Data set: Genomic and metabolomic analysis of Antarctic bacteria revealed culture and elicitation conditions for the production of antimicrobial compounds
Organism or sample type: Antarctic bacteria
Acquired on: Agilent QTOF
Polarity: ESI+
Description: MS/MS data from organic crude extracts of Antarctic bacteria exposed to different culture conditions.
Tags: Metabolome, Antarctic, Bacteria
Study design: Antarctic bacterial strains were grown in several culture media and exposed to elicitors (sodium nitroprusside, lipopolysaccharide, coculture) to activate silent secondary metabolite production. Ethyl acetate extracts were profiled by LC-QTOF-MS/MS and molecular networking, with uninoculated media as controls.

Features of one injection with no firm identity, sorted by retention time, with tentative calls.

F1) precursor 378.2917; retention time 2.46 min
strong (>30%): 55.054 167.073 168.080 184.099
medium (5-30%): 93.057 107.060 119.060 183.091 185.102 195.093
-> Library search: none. Formula: undetermined. By mass alone: 55.054 C4H7+.

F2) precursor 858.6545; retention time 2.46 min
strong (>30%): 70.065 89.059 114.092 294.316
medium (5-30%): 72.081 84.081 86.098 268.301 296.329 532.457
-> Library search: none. Formula: undetermined. By mass alone: 89.059 C4H9O2+, 84.081 C5H10N+, 72.081 C4H10N+, 70.065 C4H8N+. Often a marker: 89.059 (polyethylene glycol unit), 84.081 (lysine or pipecolate immonium), 70.065 (proline immonium); isomers are possible.

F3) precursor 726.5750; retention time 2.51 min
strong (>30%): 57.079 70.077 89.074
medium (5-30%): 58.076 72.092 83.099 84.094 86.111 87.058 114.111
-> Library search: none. Formula: undetermined.

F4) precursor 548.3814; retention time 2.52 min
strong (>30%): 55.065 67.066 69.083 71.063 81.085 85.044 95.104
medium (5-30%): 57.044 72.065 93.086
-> Tentative composition C28H54NO9+. This scan alone may not settle the call. Some main peaks are unassigned, so the spectrum may be mixed.

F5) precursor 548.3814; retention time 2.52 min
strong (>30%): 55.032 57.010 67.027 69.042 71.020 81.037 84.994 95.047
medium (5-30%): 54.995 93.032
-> Tentative composition C28H54NO9+. This scan alone may not settle the call. Some main peaks are unassigned, so the spectrum may be mixed.

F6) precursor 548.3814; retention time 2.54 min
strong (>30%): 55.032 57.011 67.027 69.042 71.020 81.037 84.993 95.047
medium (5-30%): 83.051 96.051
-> Tentative composition C28H54NO9+. This scan alone may not settle the call. Some main peaks are unassigned, so the spectrum may be mixed.

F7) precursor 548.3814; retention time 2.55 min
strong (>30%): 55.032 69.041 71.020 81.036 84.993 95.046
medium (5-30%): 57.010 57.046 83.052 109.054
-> Tentative composition C28H54NO9+. This scan alone may not settle the call. Some main peaks are unassigned, so the spectrum may be mixed.

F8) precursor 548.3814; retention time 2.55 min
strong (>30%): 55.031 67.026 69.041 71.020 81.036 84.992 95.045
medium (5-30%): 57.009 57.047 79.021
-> Tentative composition C28H54NO9+. This scan alone may not settle the call. Some main peaks are unassigned, so the spectrum may be mixed.

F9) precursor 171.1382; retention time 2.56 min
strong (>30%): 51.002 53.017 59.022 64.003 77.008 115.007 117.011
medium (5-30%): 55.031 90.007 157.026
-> Tentative composition C10H19O2+. This scan alone may not settle the call. Some main peaks are unassigned, so the spectrum may be mixed.

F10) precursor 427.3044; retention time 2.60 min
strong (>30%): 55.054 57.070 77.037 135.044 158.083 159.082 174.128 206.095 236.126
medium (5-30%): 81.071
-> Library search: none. Formula: undetermined. By mass alone: 57.070 C4H9+, 55.054 C4H7+.

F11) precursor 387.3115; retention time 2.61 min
strong (>30%): 55.053 [C4H7+] 57.033 [C3H5O+] 57.070 [C4H9+]
medium (5-30%): 56.055 67.053 [C5H7+] 69.069 [C5H9+] 77.038 [C6H5+] 79.052 81.070 [C6H9+] 184.107
-> Tentative composition C22H43O5+.

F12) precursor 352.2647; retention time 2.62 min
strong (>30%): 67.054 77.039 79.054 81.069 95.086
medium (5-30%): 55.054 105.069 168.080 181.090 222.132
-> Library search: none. Ranked ion formulas (unconfirmed): C21H38NOS+ (score 0.76, explains 85%). Top candidate: [M+H]+ of C21H37NOS. If C21H38NOS+: peaks explained: 222.132 C13H20NS+, 105.069 C8H9+, 95.086 C7H11+, 81.069 C6H9+, 79.054 C6H7+, 77.039 C6H5+, 67.054 C5H7+, 55.054 C4H7+.

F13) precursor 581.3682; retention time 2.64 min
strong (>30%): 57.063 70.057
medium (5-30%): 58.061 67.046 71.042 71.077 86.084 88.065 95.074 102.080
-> Tentative composition C30H54NaO9+. This ion alone may not settle the call. Some main peaks are unassigned, so the spectrum may be mixed.

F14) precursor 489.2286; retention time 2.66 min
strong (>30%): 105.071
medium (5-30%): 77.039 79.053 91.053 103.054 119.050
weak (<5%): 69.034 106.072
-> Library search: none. Formula: undetermined. By mass alone: 103.054 C8H7+, 77.039 C6H5+.

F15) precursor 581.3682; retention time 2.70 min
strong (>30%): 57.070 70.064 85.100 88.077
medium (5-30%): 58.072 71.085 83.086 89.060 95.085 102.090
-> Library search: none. Formula: undetermined. By mass alone: 95.085 C7H11+, 89.060 C4H9O2+, 88.077 C4H10NO+, 85.100 C6H13+, 83.086 C6H11+, 71.085 C5H11+, 70.064 C4H8N+, 57.070 C4H9+. Often a marker: 70.064 (proline immonium); isomers are possible.

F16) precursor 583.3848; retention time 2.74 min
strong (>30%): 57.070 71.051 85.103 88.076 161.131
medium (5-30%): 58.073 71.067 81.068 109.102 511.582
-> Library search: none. Formula: undetermined. By mass alone: 109.102 C8H13+, 88.076 C4H10NO+, 57.070 C4H9+.

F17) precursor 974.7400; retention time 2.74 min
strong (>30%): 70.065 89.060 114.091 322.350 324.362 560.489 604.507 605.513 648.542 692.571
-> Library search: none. Formula: undetermined. By mass alone: 89.060 C4H9O2+, 70.065 C4H8N+. Often a marker: 89.060 (polyethylene glycol unit), 70.065 (proline immonium); isomers are possible.

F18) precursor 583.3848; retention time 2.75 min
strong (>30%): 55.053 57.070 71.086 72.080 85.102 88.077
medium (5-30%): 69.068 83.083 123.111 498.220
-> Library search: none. Formula: undetermined. By mass alone: 88.077 C4H10NO+, 85.102 C6H13+, 72.080 C4H10N+, 71.086 C5H11+, 57.070 C4H9+, 55.053 C4H7+.

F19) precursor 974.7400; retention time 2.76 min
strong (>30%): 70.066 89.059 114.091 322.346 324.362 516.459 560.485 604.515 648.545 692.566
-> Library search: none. Formula: undetermined. By mass alone: 89.059 C4H9O2+, 70.066 C4H8N+. Often a marker: 89.059 (polyethylene glycol unit), 70.066 (proline immonium); isomers are possible.

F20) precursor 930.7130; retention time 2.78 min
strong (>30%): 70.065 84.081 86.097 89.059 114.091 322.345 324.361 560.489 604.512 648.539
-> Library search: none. Formula: undetermined. By mass alone: 89.059 C4H9O2+, 86.097 C5H12N+, 84.081 C5H10N+, 70.065 C4H8N+. Often a marker: 89.059 (polyethylene glycol unit), 86.097 (leucine or isoleucine immonium), 84.081 (lysine or pipecolate immonium); isomers are possible.

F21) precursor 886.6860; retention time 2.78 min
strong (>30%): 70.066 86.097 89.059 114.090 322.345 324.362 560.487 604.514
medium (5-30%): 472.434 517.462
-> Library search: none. Formula: undetermined. By mass alone: 89.059 C4H9O2+, 86.097 C5H12N+, 70.066 C4H8N+. Often a marker: 89.059 (polyethylene glycol unit), 86.097 (leucine or isoleucine immonium), 70.066 (proline immonium); isomers are possible.

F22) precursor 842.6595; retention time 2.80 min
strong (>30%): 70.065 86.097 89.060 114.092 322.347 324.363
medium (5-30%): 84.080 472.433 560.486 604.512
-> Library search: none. Formula: undetermined. By mass alone: 89.060 C4H9O2+, 86.097 C5H12N+, 84.080 C5H10N+, 70.065 C4H8N+. Often a marker: 89.060 (polyethylene glycol unit), 86.097 (leucine or isoleucine immonium), 84.080 (lysine or pipecolate immonium); isomers are possible.

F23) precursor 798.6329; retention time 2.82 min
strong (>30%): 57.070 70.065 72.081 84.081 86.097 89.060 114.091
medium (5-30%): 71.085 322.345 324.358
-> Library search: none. Formula: undetermined. By mass alone: 89.060 C4H9O2+, 86.097 C5H12N+, 84.081 C5H10N+, 72.081 C4H10N+, 71.085 C5H11+, 70.065 C4H8N+, 57.070 C4H9+. Often a marker: 89.060 (polyethylene glycol unit), 86.097 (leucine or isoleucine immonium), 84.081 (lysine or pipecolate immonium); isomers are possible.

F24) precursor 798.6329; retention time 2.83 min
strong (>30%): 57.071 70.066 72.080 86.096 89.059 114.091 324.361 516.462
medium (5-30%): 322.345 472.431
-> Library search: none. Formula: undetermined. By mass alone: 89.059 C4H9O2+, 86.096 C5H12N+, 72.080 C4H10N+, 70.066 C4H8N+, 57.071 C4H9+. Often a marker: 89.059 (polyethylene glycol unit), 86.096 (leucine or isoleucine immonium), 70.066 (proline immonium); isomers are possible.

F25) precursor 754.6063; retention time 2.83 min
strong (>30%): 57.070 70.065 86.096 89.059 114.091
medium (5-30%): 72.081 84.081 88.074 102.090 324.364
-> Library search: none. Ranked ion formulas (unconfirmed): C44H85NO6P+ (score 0.54, explains 91%); C40H84NO11+ (score 0.09, explains 91%). If C44H85NO6P+: main product ions: 324.364 C22H46N+, 114.091 C6H12NO+, 102.090 C5H12NO+, 86.096 C5H12N+, 84.081 C5H10N+, 72.081 C4H10N+, 70.065 C4H8N+, 57.070 C4H9+.

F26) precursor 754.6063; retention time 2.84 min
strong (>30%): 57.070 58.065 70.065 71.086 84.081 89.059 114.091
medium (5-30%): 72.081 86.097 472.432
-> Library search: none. Ranked ion formulas (unconfirmed): C44H85NO6P+ (score 0.48, explains 96%); C40H84NO11+ (score 0.11, explains 96%). By mass alone: 89.059 C4H9O2+, 86.097 C5H12N+, 84.081 C5H10N+, 72.081 C4H10N+, 71.086 C5H11+, 70.065 C4H8N+, 58.065 C3H8N+, 57.070 C4H9+. Often a marker: 89.059 (polyethylene glycol unit), 86.097 (leucine or isoleucine immonium), 84.081 (lysine or pipecolate immonium); isomers are possible.

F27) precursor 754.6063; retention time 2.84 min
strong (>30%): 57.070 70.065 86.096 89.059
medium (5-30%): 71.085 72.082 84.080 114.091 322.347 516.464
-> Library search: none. Ranked ion formulas (unconfirmed): C44H85NO6P+ (score 0.49, explains 96%); C40H84NO11+ (score 0.09, explains 96%). By mass alone: 89.059 C4H9O2+, 86.096 C5H12N+, 84.080 C5H10N+, 72.082 C4H10N+, 71.085 C5H11+, 70.065 C4H8N+, 57.070 C4H9+. Often a marker: 89.059 (polyethylene glycol unit), 86.096 (leucine or isoleucine immonium), 84.080 (lysine or pipecolate immonium); isomers are possible.

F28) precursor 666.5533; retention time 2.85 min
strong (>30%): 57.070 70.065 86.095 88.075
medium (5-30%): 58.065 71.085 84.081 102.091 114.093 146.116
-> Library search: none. Ranked ion formulas (unconfirmed): C36H76NO9+ (score 0.11, explains 79%). By mass alone: 88.075 C4H10NO+, 86.095 C5H12N+, 84.081 C5H10N+, 71.085 C5H11+, 70.065 C4H8N+, 58.065 C3H8N+, 57.070 C4H9+. Often a marker: 86.095 (leucine or isoleucine immonium), 84.081 (lysine or pipecolate immonium), 70.065 (proline immonium); isomers are possible.

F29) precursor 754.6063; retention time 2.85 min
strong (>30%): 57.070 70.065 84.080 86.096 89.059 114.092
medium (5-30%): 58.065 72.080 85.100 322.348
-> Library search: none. Formula: undetermined. By mass alone: 89.059 C4H9O2+, 86.096 C5H12N+, 85.100 C6H13+, 84.080 C5H10N+, 72.080 C4H10N+, 70.065 C4H8N+, 58.065 C3H8N+, 57.070 C4H9+. Often a marker: 89.059 (polyethylene glycol unit), 86.096 (leucine or isoleucine immonium), 84.080 (lysine or pipecolate immonium); isomers are possible.

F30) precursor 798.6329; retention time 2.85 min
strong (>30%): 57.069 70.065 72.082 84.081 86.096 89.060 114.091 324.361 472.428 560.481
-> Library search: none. Formula: undetermined. By mass alone: 89.060 C4H9O2+, 86.096 C5H12N+, 84.081 C5H10N+, 72.082 C4H10N+, 70.065 C4H8N+, 57.069 C4H9+. Often a marker: 89.060 (polyethylene glycol unit), 86.096 (leucine or isoleucine immonium), 84.081 (lysine or pipecolate immonium); isomers are possible.
